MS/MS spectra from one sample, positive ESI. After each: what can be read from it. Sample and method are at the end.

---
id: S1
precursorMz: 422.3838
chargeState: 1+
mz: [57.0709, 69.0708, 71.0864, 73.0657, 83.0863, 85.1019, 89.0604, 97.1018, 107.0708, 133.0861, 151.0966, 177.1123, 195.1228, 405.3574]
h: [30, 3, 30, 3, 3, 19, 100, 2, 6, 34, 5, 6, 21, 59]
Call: Peaks explained: 195.1228 C8H19O5+, 71.0864 C5H11+, 57.0709 C4H9+. [M+NH4]+ of C23H48O5; probably 2-[2-[2-(2-pentadecoxyethoxy)ethoxy]ethoxy]ethanol, CCCCCCCCCCCCCCCOCCOCCOCCOCCO or a near isomer. Likely class: Organooxygen compounds. Observed at 2787 s.
Structure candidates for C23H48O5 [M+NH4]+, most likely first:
2-[2-[2-(2-pentadecoxyethoxy)ethoxy]ethoxy]ethanol, CCCCCCCCCCCCCCCOCCOCCOCCOCCO 71%
other 29%

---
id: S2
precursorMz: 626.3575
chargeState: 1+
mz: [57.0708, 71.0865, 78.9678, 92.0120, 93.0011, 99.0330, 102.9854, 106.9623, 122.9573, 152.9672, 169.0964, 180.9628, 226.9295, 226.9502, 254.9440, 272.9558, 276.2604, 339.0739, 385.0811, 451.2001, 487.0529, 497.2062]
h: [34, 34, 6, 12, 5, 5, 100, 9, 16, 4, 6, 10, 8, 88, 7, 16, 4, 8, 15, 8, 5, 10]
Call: Fragments: 102.9854 C3H3O2S+, 57.0708 C4H9+. Ion formula probably C30H60NO6S3+. Observed at 2790 s.
Structure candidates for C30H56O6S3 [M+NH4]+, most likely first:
CCCCC(CC)COC(=O)CSSC(SCC(=O)OCC(CC)CCCC)C(=O)OCC(CC)CCCC (in silico) 13%
other 87%

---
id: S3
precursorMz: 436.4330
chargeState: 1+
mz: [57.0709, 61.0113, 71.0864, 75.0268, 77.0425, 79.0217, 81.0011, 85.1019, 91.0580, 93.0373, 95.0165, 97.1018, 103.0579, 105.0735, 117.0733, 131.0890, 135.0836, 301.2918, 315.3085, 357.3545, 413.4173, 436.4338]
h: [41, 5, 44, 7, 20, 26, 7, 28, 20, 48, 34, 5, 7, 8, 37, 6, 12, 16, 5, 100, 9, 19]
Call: Fragments with one fitting formula: 97.1018 C7H13+, 85.1019 C6H13+. Observed at 2793 s.

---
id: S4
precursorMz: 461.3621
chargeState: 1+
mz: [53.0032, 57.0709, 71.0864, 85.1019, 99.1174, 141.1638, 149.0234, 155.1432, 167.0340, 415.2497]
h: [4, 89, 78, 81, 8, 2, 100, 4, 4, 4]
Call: Tentatively CC(C)CCCCCCCCOC(=O)c1ccccc1C(=O)OCCCCCCCC(C)C or a related isomer (C29H48O4, [M+H]+). Likely class: Benzene and substituted derivatives. Observed at 2794 s.
Structure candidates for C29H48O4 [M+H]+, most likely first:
CC(C)CCCCCCCCOC(=O)c1ccccc1C(=O)OCCCCCCCC(C)C 16%
1-O-decyl 2-O-undecyl benzene-1,2-dicarboxylate, CCCCCCCCCCCOC(=O)c1ccccc1C(=O)OCCCCCCCCCC 8%
CC(C)CCCCCCCCCCOC(=O)c1ccccc1C(=O)OCCCCCC(C)C 5%
1-O-decyl 2-O-(9-methyldecyl) benzene-1,2-dicarboxylate, CCCCCCCCCCOC(=O)c1ccccc1C(=O)OCCCCCCCCC(C)C 4%
2-O-(8-methylnonyl) 1-O-undecyl benzene-1,2-dicarboxylate, CCCCCCCCCCCOC(=O)c1ccccc1C(=O)OCCCCCCCC(C)C 3%
other 64%

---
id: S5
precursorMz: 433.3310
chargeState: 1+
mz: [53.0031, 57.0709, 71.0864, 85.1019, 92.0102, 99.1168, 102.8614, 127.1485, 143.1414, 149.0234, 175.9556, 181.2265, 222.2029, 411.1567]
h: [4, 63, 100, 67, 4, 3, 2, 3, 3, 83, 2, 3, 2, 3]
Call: Likely formula C27H44O4 ([M+H]+, ion C27H45O4+). Observed at 2794 s.
Structure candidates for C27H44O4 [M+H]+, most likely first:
CC(C)CCCCCCCOC(=O)c1ccccc1C(=O)OCCCCCCC(C)C 14%
2-O-decyl 1-O-nonyl benzene-1,2-dicarboxylate, CCCCCCCCCCOC(=O)c1ccccc1C(=O)OCCCCCCCCC 9%
other 77%

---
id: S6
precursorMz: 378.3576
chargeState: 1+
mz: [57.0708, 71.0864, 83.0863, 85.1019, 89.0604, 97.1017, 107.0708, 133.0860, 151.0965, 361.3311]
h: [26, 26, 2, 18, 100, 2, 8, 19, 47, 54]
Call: Fragments: 151.0965 C6H15O4+, 71.0864 C5H11+, 57.0708 C4H9+. Tentatively 2-[2-(2-pentadecoxyethoxy)ethoxy]ethanol, CCCCCCCCCCCCCCCOCCOCCOCCO or a related isomer (C21H44O4, [M+NH4]+). Likely class: Organooxygen compounds. Observed at 2795 s.
Structure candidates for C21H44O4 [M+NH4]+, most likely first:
2-[2-(2-pentadecoxyethoxy)ethoxy]ethanol, CCCCCCCCCCCCCCCOCCOCCOCCO 64%
other 36%

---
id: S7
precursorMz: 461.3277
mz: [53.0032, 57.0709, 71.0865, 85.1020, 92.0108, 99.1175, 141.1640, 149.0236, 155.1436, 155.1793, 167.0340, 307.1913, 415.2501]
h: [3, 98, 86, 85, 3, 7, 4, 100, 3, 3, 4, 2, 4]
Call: Fragments with one fitting formula: 149.0236 C8H5O3+, 99.1175 C7H15+, 85.1020 C6H13+. Often a marker: 149.0236 (phthalate); isomers are possible. Observed at 2795 s.

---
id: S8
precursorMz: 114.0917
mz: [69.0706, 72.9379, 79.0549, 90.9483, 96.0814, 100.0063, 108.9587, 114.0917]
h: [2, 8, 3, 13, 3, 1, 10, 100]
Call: Main product ions: 96.0814 C6H10N+, 79.0549 C6H7+. Ion formula probably C6H12NO+. Observed at 2802 s.

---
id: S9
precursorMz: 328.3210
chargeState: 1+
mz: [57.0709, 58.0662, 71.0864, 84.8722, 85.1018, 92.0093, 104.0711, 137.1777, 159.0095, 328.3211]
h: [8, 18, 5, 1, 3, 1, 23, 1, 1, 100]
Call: Peaks explained: 104.0711 C4H10NO2+, 85.1018 C6H13+, 71.0864 C5H11+, 58.0662 C3H8N+, 57.0709 C4H9+. [M+H]+ of C20H41NO2; probably carboxymethyl-hexadecyl-dimethylazanium, CCCCCCCCCCCCCCCC[N+](C)(C)CC(=O)[O-] or a near isomer. Observed at 2810 s.
Structure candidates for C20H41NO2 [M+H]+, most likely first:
carboxymethyl-hexadecyl-dimethylazanium, CCCCCCCCCCCCCCCC[N+](C)(C)CC(=O)[O-] 81%
other 19%

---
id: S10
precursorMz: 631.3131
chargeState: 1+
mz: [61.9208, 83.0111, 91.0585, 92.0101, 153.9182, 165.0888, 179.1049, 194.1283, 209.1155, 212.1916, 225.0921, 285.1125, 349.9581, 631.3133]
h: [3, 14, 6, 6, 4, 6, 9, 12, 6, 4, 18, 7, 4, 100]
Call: Ranked ion formulas (unconfirmed): C29H52NaO11S+, score 0.09. Observed at 2812 s.

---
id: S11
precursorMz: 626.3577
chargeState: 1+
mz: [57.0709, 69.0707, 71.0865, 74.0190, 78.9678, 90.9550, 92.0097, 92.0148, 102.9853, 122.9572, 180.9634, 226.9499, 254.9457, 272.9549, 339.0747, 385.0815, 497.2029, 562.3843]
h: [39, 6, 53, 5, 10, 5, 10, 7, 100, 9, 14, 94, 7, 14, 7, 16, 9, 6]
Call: Ion formula probably C30H60NO6S3+. Observed at 2812 s.
Structure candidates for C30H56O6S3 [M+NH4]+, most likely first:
CCCCC(CC)COC(=O)CSSC(SCC(=O)OCC(CC)CCCC)C(=O)OCC(CC)CCCC (in silico) 13%
other 87%

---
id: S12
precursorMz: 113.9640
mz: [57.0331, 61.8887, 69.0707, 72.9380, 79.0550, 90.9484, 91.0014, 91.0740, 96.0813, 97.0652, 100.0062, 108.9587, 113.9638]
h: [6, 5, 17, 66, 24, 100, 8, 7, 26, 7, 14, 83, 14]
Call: Probably not a sample metabolite as such: iron adduct ion, FeC2H4NO+. Observed at 2813 s.

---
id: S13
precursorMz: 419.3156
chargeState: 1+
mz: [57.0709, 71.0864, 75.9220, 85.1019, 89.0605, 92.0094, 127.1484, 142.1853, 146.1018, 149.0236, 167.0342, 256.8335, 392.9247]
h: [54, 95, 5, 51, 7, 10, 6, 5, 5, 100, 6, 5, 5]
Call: Fragments with one fitting formula: 149.0236 C8H5O3+, 127.1484 C9H19+, 89.0605 C4H9O2+, 85.1019 C6H13+. Often a marker: 149.0236 (phthalate); isomers are possible. Observed at 2814 s.

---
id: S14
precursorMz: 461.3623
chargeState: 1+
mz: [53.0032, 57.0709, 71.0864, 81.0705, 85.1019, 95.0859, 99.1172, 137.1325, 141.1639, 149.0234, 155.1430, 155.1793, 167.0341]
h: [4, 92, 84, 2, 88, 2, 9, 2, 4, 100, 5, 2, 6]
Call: Tentatively CC(C)CCCCCCCCOC(=O)c1ccccc1C(=O)OCCCCCCCC(C)C or a related isomer (C29H48O4, [M+H]+). Likely class: Benzene and substituted derivatives. Observed at 2815 s.
Structure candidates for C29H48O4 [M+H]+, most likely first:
CC(C)CCCCCCCCOC(=O)c1ccccc1C(=O)OCCCCCCCC(C)C 16%
1-O-decyl 2-O-undecyl benzene-1,2-dicarboxylate, CCCCCCCCCCCOC(=O)c1ccccc1C(=O)OCCCCCCCCCC 8%
CC(C)CCCCCCCCCCOC(=O)c1ccccc1C(=O)OCCCCCC(C)C 5%
1-O-decyl 2-O-(9-methyldecyl) benzene-1,2-dicarboxylate, CCCCCCCCCCOC(=O)c1ccccc1C(=O)OCCCCCCCCC(C)C 4%
2-O-(8-methylnonyl) 1-O-undecyl benzene-1,2-dicarboxylate, CCCCCCCCCCCOC(=O)c1ccccc1C(=O)OCCCCCCCC(C)C 3%
other 64%

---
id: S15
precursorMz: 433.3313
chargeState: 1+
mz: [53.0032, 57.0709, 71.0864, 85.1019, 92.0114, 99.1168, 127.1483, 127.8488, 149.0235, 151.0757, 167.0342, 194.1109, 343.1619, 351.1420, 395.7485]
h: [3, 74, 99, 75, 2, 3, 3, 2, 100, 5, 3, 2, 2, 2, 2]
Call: Likely formula C27H44O4 ([M+H]+, ion C27H45O4+). Observed at 2816 s.
Structure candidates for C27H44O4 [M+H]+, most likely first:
CC(C)CCCCCCCOC(=O)c1ccccc1C(=O)OCCCCCCC(C)C 14%
2-O-decyl 1-O-nonyl benzene-1,2-dicarboxylate, CCCCCCCCCCOC(=O)c1ccccc1C(=O)OCCCCCCCCC 9%
other 77%

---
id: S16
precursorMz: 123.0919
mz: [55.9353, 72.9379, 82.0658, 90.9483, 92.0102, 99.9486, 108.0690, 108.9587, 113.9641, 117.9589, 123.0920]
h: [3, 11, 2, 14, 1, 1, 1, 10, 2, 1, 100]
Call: Ion formula probably C7H11N2+. The call may need more than this one scan. Observed at 2819 s.

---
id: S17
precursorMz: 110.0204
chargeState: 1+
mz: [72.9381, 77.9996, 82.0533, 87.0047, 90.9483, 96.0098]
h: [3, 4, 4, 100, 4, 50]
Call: Probably not a sample metabolite as such: magnesium adduct ion, MgC2H4N3O+. Observed at 2826 s.

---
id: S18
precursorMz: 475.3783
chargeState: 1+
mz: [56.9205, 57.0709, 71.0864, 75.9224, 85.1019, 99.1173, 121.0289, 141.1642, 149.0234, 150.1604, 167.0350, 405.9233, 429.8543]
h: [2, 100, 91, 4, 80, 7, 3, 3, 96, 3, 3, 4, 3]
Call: Likely formula C30H50O4 ([M+H]+, ion C30H51O4+). Observed at 2828 s.
Structure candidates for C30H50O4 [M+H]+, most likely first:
bis(9-methyldecyl) benzene-1,2-dicarboxylate, CC(C)CCCCCCCCOC(=O)c1ccccc1C(=O)OCCCCCCCCC(C)C 15%
Diundecyl phthalate, CCCCCCCCCCCOC(=O)c1ccccc1C(=O)OCCCCCCCCCCC 7%
bis(3,7,7-trimethyloctyl) benzene-1,2-dicarboxylate, CC(CCCC(C)(C)C)CCOC(=O)c1ccccc1C(=O)OCCC(C)CCCC(C)(C)C 5%
other 73%

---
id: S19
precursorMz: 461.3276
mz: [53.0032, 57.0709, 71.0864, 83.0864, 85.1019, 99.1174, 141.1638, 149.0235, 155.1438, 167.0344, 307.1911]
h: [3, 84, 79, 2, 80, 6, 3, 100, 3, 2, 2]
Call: Fragments with one fitting formula: 149.0235 C8H5O3+, 99.1174 C7H15+, 85.1019 C6H13+. Often a marker: 149.0235 (phthalate); isomers are possible. Observed at 2832 s.

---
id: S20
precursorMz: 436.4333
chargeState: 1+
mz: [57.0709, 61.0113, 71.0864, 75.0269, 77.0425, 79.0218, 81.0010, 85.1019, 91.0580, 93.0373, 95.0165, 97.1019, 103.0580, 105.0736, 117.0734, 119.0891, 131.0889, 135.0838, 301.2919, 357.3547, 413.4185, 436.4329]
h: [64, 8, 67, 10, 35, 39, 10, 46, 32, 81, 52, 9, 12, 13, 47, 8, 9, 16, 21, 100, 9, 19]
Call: Fragments with one fitting formula: 97.1019 C7H13+, 85.1019 C6H13+. Observed at 2837 s.

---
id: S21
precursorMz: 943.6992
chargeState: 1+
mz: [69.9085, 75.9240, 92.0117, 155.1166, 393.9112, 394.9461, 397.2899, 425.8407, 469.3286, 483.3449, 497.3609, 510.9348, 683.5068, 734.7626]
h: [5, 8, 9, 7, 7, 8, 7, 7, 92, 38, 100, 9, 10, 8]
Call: Ion formula probably C58H96NaO8+. Observed at 2849 s.

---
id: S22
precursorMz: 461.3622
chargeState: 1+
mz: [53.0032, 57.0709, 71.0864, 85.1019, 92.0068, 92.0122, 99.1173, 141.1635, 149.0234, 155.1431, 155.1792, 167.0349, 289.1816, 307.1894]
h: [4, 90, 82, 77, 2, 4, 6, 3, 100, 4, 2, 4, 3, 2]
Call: Tentatively CC(C)CCCCCCCCOC(=O)c1ccccc1C(=O)OCCCCCCCC(C)C or a related isomer (C29H48O4, [M+H]+). Observed at 2849 s.
Structure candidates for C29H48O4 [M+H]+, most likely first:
CC(C)CCCCCCCCOC(=O)c1ccccc1C(=O)OCCCCCCCC(C)C 16%
1-O-decyl 2-O-undecyl benzene-1,2-dicarboxylate, CCCCCCCCCCCOC(=O)c1ccccc1C(=O)OCCCCCCCCCC 8%
CC(C)CCCCCCCCCCOC(=O)c1ccccc1C(=O)OCCCCCC(C)C 5%
1-O-decyl 2-O-(9-methyldecyl) benzene-1,2-dicarboxylate, CCCCCCCCCCOC(=O)c1ccccc1C(=O)OCCCCCCCCC(C)C 4%
2-O-(8-methylnonyl) 1-O-undecyl benzene-1,2-dicarboxylate, CCCCCCCCCCCOC(=O)c1ccccc1C(=O)OCCCCCCCC(C)C 3%
other 64%

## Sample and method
Acquired on: Q Exactive
Run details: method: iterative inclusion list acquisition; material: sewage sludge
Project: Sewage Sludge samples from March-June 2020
